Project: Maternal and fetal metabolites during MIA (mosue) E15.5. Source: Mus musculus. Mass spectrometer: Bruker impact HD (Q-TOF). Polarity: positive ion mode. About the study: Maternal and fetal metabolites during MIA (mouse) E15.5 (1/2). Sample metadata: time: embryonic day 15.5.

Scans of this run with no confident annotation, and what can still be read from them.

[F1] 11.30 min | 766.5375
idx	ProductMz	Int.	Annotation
1	124.999	4	C2H6O4P+
2	184.072	100	C5H15NO4P+
3	185.076	11
4	186.077	7
5	577.520	7
6	578.524	4
7	623.506	4
8	625.518	51	C41H69O4+ loss of C2H8NO4P
9	626.523	18
10	627.528	5
11	727.467	7
12	762.509	4
13	762.597	22
14	763.532	6
15	763.602	30
16	764.532	5
17	764.603	8
18	766.538	26	precursor
Result: Ion formula probably C43H77NO8P+. This scan alone may not settle the call. Confidence 0.88.

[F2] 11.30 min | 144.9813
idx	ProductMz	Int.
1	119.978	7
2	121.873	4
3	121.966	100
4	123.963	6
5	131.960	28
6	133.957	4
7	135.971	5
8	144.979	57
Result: Reads as inorganic or metal-containing ion. Confidence 0.80.

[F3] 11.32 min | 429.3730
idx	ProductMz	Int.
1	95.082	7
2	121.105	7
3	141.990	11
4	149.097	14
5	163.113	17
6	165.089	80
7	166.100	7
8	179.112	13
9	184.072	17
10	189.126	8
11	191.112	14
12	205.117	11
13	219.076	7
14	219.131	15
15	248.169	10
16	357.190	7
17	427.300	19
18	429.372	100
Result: Ion formula C29H49O2+; adduct and structure open.

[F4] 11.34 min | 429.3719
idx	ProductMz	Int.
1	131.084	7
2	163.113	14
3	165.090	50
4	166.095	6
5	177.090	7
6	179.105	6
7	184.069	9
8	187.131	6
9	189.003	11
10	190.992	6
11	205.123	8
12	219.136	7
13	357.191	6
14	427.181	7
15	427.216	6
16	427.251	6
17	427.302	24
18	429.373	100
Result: Ion formula probably C29H49O2+.

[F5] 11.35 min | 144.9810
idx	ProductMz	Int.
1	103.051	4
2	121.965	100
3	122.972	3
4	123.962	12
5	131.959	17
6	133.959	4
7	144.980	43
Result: Reads as inorganic or metal-containing ion. Confidence 0.80.

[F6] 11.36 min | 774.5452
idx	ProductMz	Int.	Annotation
1	164.009	21	C4H7NO4P+
2	184.071	22	C9H12O4+•
3	385.274	100
4	386.275	19
5	390.275	42
6	391.282	10	C24H39O4+
7	508.285	9
8	595.461	9
9	630.486	13
10	633.532	16	C40H74O3P+ loss of C5H3NO4
11	634.528	17	C39H73NO3P+ loss of C6H4O4
12	719.464	9
13	727.468	13
14	728.474	31	C43H69O7P+•
15	770.511	45
16	771.511	56
17	772.521	27
18	774.543	79	precursor
Result: Ion formula probably C45H77NO7P+. Class: Glycerophospholipids. Confidence 0.77.

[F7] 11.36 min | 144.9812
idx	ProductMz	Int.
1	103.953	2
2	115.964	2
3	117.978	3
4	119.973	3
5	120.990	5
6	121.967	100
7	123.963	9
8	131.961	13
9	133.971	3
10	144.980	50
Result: Reads as inorganic or metal-containing ion. Confidence 0.80.

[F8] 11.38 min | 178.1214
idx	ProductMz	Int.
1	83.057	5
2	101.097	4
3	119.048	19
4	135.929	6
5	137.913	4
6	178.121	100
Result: Ion formula probably C11H16NO+.
